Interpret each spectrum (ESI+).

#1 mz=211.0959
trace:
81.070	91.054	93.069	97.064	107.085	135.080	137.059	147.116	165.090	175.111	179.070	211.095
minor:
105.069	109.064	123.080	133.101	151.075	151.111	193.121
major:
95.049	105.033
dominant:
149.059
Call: [M+H]+ of C11H14O4; a weak lead is 2-(2-Hydroxyethoxy)ethyl benzoate, O=C(OCCOCCO)c1ccccc1 or something close to it. Estimated probability 0.51. Eluted at 384 s.
Peak formulas, by exact mass: 81.070 C6H9+; 91.054 C7H7+; 93.069 C7H9+; 95.049 C6H7O+; 97.064 C6H9O+; 105.033 C7H5O+; 105.069 C8H9+; 107.085 C8H11+; 109.064 C7H9O+; 123.080 C8H11O+; 133.101 C10H13+; 135.080 C9H11O+; 137.059 C8H9O2+; 149.059 C9H9O2+; 151.075 C9H11O2+; 165.090 C10H13O2+; 179.070 C10H11O3+; 211.095 C11H15O4+ (precursor)
Chance of each structure for C11H14O4 [M+H]+: 2-(2-Hydroxyethoxy)ethyl benzoate, O=C(OCCOCCO)c1ccccc1: 42%; not listed: 58%

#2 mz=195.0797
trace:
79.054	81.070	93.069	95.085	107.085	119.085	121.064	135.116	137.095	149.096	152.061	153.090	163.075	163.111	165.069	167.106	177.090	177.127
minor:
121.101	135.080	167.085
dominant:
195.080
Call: Best ion formula, uncertain: C14H11O+. Eluted at 518 s.

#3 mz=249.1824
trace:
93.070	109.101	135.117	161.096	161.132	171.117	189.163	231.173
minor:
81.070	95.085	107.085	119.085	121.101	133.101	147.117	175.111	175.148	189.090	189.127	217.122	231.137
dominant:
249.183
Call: Best ion formula, uncertain: C14H26NaO2+. Estimated probability 0.75. Eluted at 597 s.
Peak formulas, by exact mass: 81.070 C6H9+; 93.070 C7H9+; 95.085 C7H11+; 107.085 C8H11+; 109.101 C8H13+; 119.085 C9H11+; 121.101 C9H13+; 133.101 C10H13+; 135.117 C10H15+; 147.117 C11H15+; 161.132 C12H17+; 175.148 C13H19+; 189.163 C14H21+; 249.183 C14H26NaO2+ (precursor)

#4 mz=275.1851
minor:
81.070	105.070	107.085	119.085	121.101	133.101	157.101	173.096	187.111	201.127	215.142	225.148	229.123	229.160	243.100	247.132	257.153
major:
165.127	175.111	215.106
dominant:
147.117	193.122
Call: Likely formula C14H26O5 ([M+H]+, ion C14H27O5+). Estimated probability 0.90. Eluted at 556 s.
Peak formulas, by exact mass: 81.070 C6H9+; 105.070 C8H9+; 107.085 C8H11+; 119.085 C9H11+; 121.101 C9H13+; 133.101 C10H13+; 147.117 C11H15+; 157.101 C12H13+; 165.127 C11H17O+; 173.096 C12H13O+; 175.111 C12H15O+; 187.111 C13H15O+; 193.122 C12H17O2+; 225.148 C13H21O3+

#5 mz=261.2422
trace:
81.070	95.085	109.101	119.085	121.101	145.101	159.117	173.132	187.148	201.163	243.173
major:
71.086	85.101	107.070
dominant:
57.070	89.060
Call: Likely 2-(2-undecoxyethoxy)ethanol, CCCCCCCCCCCOCCOCCO or a close isomer (C15H32O3, [M+H]+). Class: Organooxygen compounds. Estimated probability 0.72. Eluted at 664 s.
Peak formulas, by exact mass: 57.070 C4H9+; 71.086 C5H11+; 81.070 C6H9+; 85.101 C6H13+; 95.085 C7H11+; 107.070 C4H11O3+; 109.101 C8H13+; 121.101 C9H13+
Chance of each structure for C15H32O3 [M+H]+: 2-(2-undecoxyethoxy)ethanol, CCCCCCCCCCCOCCOCCO: 72%; not listed: 28%

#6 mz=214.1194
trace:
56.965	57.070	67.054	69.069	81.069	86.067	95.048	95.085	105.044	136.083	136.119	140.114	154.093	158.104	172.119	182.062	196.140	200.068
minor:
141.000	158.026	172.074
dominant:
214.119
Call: Best ion formula, uncertain: C12H17NNaO+. Another ion of the same compound would help confirm this. Eluted at 505 s.

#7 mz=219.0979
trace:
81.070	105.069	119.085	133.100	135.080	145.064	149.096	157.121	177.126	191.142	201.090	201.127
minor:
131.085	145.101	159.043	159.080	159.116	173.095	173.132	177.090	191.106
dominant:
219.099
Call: Likely formula C11H16O3 ([M+Na]+, ion C11H16NaO3+). Estimated probability 0.75. Eluted at 490 s.
Peak formulas, by exact mass: 81.070 C6H9+; 105.069 C8H9+; 119.085 C9H11+; 131.085 C10H11+; 133.100 C10H13+; 135.080 C9H11O+; 145.064 C10H9O+; 145.101 C11H13+; 149.096 C10H13O+; 159.080 C11H11O+; 177.090 C11H13O2+; 219.099 C11H16NaO3+ (precursor)

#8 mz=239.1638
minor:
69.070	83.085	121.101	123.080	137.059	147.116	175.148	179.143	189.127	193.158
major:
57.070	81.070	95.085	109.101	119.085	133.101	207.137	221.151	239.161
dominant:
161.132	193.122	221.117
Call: The ion is C14H23O3+. Estimated probability 0.98. Eluted at 603 s.
Peak formulas, by exact mass: 57.070 C4H9+; 69.070 C5H9+; 81.070 C6H9+; 83.085 C6H11+; 95.085 C7H11+; 109.101 C8H13+; 119.085 C9H11+; 121.101 C9H13+; 123.080 C8H11O+; 133.101 C10H13+; 137.059 C8H9O2+; 147.116 C11H15+; 161.132 C12H17+; 175.148 C13H19+; 179.143 C12H19O+; 189.127 C13H17O+; 193.122 C12H17O2+; 193.158 C13H21O+; 207.137 C13H19O2+; 239.161 C14H23O3+ (precursor)

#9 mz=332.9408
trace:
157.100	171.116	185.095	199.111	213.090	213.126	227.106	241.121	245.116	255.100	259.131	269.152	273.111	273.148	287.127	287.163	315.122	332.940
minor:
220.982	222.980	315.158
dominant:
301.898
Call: Mass differences fit CH5N to 301.898. No formula scored well. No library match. Eluted at 402 s.

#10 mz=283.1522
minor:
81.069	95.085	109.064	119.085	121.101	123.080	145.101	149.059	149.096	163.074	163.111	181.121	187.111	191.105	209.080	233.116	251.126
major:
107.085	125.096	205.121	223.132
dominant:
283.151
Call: Mass differences fit CH4O to 251.126, C2H4O2 to 223.132, C6H10O5 to 121.101. Tentative formulas, best first: C15H23O5+, score 0.52. If C15H23O5+: fragments: 251.126 C14H19O4+, 233.116 C14H17O3+, 223.132 C13H19O3+, 209.080 C11H13O4+, 205.121 C13H17O2+, 191.105 C12H15O2+, 187.111 C13H15O+, 181.121 C11H17O2+, 163.111 C11H15O+, 163.074 C10H11O2+, 149.096 C10H13O+, 149.059 C9H9O2+, 145.101 C11H13+, 125.096 C8H13O+, 123.080 C8H11O+, 121.101 C9H13+, 119.085 C9H11+, 109.064 C7H9O+, 107.085 C8H11+, 95.085 C7H11+, 81.069 C6H9+. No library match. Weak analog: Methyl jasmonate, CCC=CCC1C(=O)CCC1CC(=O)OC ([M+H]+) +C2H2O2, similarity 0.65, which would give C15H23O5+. Eluted at 512 s.

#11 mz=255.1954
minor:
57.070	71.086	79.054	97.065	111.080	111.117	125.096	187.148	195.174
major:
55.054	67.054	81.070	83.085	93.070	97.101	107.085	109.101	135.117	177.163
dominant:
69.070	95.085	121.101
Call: [M+H-H2O]+ of C15H28O4; a weak lead is 14-methoxy-14-oxotetradecanoic acid, COC(=O)CCCCCCCCCCCCC(=O)O or something close to it. Estimated probability 0.52. Eluted at 680 s.
Peak formulas, by exact mass: 55.054 C4H7+; 57.070 C4H9+; 67.054 C5H7+; 69.070 C5H9+; 71.086 C5H11+; 79.054 C6H7+; 81.070 C6H9+; 83.085 C6H11+; 93.070 C7H9+; 95.085 C7H11+; 97.065 C6H9O+; 97.101 C7H13+; 107.085 C8H11+; 109.101 C8H13+; 111.080 C7H11O+; 111.117 C8H15+; 121.101 C9H13+; 125.096 C8H13O+; 135.117 C10H15+; 177.163 C13H21+; 187.148 C14H19+; 195.174 C13H23O+
Chance of each structure for C15H28O4 [M+H-H2O]+: 14-methoxy-14-oxotetradecanoic acid, COC(=O)CCCCCCCCCCCCC(=O)O: 20%; not listed: 80%

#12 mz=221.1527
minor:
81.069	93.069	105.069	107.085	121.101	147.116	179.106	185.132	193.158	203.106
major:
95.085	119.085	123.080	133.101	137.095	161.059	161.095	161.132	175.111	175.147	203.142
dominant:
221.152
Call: The ion is C14H21O2+. Estimated probability 1.00. Eluted at 517 s.
Peak formulas, by exact mass: 81.069 C6H9+; 93.069 C7H9+; 95.085 C7H11+; 105.069 C8H9+; 107.085 C8H11+; 119.085 C9H11+; 121.101 C9H13+; 123.080 C8H11O+; 133.101 C10H13+; 137.095 C9H13O+; 147.116 C11H15+; 161.095 C11H13O+; 161.132 C12H17+; 175.111 C12H15O+; 175.147 C13H19+; 179.106 C11H15O2+; 185.132 C14H17+; 193.158 C13H21O+; 203.142 C14H19O+; 221.152 C14H21O2+ (precursor)

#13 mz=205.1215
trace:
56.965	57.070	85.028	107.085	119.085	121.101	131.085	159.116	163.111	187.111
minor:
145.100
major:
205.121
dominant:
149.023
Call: The ion is C13H17O2+. Much of the strong signal is not assigned to this ion. Eluted at 511 s.

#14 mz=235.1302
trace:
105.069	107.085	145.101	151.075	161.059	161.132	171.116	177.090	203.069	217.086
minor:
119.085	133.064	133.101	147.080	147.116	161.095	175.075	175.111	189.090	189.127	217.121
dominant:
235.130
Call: Likely formula C12H20O3 ([M+Na]+, ion C12H20NaO3+). Estimated probability 0.86. Eluted at 455 s.
Peak formulas, by exact mass: 105.069 C8H9+; 107.085 C8H11+; 119.085 C9H11+; 133.064 C9H9O+; 133.101 C10H13+; 145.101 C11H13+; 147.080 C10H11O+; 147.116 C11H15+; 151.075 C9H11O2+; 161.095 C11H13O+; 161.132 C12H17+; 175.111 C12H15O+; 235.130 C12H20NaO3+ (precursor)

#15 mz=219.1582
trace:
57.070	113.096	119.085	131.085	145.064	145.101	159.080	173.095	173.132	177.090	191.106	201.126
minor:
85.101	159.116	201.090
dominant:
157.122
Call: [M+H]+ of C11H22O4; a weak lead is 2-(2-hydroxyethoxy)ethyl heptanoate, CCCCCCC(=O)OCCOCCO or something close to it. Estimated probability 0.51. Eluted at 503 s.
Peak formulas, by exact mass: 57.070 C4H9+; 85.101 C6H13+; 113.096 C7H13O+; 119.085 C9H11+; 131.085 C10H11+; 157.122 C9H17O2+
Chance of each structure for C11H22O4 [M+H]+: 2-(2-hydroxyethoxy)ethyl heptanoate, CCCCCCC(=O)OCCOCCO: 41%; not listed: 59%

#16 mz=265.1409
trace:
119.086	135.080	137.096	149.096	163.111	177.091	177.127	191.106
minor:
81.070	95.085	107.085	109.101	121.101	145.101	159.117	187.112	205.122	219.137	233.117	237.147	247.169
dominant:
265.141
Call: Best ion formula, uncertain: C15H21O4+. Possibly formed in the source. Estimated probability 0.90. Eluted at 564 s.
Peak formulas, by exact mass: 81.070 C6H9+; 95.085 C7H11+; 107.085 C8H11+; 109.101 C8H13+; 119.086 C9H11+; 121.101 C9H13+; 135.080 C9H11O+; 137.096 C9H13O+; 145.101 C11H13+; 149.096 C10H13O+; 159.117 C12H15+; 163.111 C11H15O+; 177.091 C11H13O2+; 177.127 C12H17O+; 187.112 C13H15O+; 191.106 C12H15O2+; 205.122 C13H17O2+; 219.137 C14H19O2+; 233.117 C14H17O3+; 237.147 C14H21O3+; 265.141 C15H21O4+ (precursor)

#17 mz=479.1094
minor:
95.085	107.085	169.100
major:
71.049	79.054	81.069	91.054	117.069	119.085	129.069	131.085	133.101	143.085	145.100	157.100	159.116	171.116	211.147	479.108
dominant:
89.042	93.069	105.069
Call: Small ions: 171.116 C13H15+, 169.100 C13H13+, 159.116 C12H15+, 157.100 C12H13+, 145.100 C11H13+, 143.085 C11H11+, 133.101 C10H13+, 131.085 C10H11+, 129.069 C10H9+, 119.085 C9H11+, 117.069 C9H9+, 107.085 C8H11+, 105.069 C8H9+, 95.085 C7H11+, 93.069 C7H9+, 91.054 C7H7+, 81.069 C6H9+, 79.054 C6H7+. Often a marker: 91.054 (benzyl or tropylium); isomers are possible. No formula scored well. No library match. Eluted at 500 s.

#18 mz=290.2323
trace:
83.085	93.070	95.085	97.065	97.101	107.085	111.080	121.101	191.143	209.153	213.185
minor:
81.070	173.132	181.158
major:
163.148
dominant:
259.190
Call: [M+NH4]+ of C15H28O4; a weak lead is Dimethyl brassylate, COC(=O)CCCCCCCCCCCC(=O)OC or something close to it. Estimated probability 0.51. Eluted at 663 s.
Peak formulas, by exact mass: 81.070 C6H9+; 83.085 C6H11+; 93.070 C7H9+; 95.085 C7H11+; 97.065 C6H9O+; 97.101 C7H13+; 107.085 C8H11+; 111.080 C7H11O+; 121.101 C9H13+; 163.148 C12H19+; 173.132 C13H17+; 181.158 C12H21O+; 191.143 C13H19O+; 209.153 C13H21O2+; 213.185 C13H25O2+; 259.190 C14H27O4+
Chance of each structure for C15H28O4 [M+NH4]+: Dimethyl brassylate, COC(=O)CCCCCCCCCCCC(=O)OC: 27%; not listed: 73%

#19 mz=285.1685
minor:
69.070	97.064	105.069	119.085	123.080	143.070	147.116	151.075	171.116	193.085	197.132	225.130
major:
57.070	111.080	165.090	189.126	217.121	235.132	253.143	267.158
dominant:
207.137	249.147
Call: Likely formula C15H24O5 ([M+H]+, ion C15H25O5+). Estimated probability 0.87. Eluted at 510 s.
Peak formulas, by exact mass: 57.070 C4H9+; 69.070 C5H9+; 97.064 C6H9O+; 105.069 C8H9+; 111.080 C7H11O+; 119.085 C9H11+; 123.080 C8H11O+; 143.070 C7H11O3+; 147.116 C11H15+; 151.075 C9H11O2+; 165.090 C10H13O2+; 171.116 C13H15+; 189.126 C13H17O+; 207.137 C13H19O2+; 217.121 C14H17O2+; 235.132 C14H19O3+; 249.147 C15H21O3+; 253.143 C14H21O4+; 267.158 C15H23O4+

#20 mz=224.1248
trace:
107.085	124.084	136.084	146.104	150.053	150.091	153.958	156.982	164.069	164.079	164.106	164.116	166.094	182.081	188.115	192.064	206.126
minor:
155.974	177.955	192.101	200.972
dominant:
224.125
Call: The ion is C10H19NNaO3+. Another ion of the same compound would help confirm this. Eluted at 380 s.

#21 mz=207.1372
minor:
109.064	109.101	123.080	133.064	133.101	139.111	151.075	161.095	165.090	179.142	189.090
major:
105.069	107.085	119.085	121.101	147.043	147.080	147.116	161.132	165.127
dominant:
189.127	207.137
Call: The ion is C13H19O2+. This scan alone may not settle the call. Estimated probability 0.98. Eluted at 476 s.
Peak formulas, by exact mass: 105.069 C8H9+; 107.085 C8H11+; 109.064 C7H9O+; 109.101 C8H13+; 119.085 C9H11+; 121.101 C9H13+; 123.080 C8H11O+; 133.064 C9H9O+; 133.101 C10H13+; 139.111 C9H15O+; 147.080 C10H11O+; 147.116 C11H15+; 151.075 C9H11O2+; 161.095 C11H13O+; 161.132 C12H17+; 165.090 C10H13O2+; 165.127 C11H17O+; 179.142 C12H19O+; 189.127 C13H17O+; 207.137 C13H19O2+ (precursor)

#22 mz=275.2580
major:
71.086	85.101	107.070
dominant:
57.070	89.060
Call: Likely 2-(2-dodecoxyethoxy)ethanol, CCCCCCCCCCCCOCCOCCO or a close isomer (C16H34O3, [M+H]+). Estimated probability 0.77. Eluted at 686 s.
Peak formulas, by exact mass: 57.070 C4H9+; 71.086 C5H11+; 85.101 C6H13+; 107.070 C4H11O3+
Chance of each structure for C16H34O3 [M+H]+: 2-(2-dodecoxyethoxy)ethanol, CCCCCCCCCCCCOCCOCCO: 77%; not listed: 23%

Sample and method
Source given for the study: environmental samples
Study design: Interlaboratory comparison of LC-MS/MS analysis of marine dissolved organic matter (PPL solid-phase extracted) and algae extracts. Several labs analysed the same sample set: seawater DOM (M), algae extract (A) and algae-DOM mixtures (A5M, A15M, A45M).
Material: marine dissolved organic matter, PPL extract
Method: laboratory 16
Extract: PPL solid-phase extraction
Project: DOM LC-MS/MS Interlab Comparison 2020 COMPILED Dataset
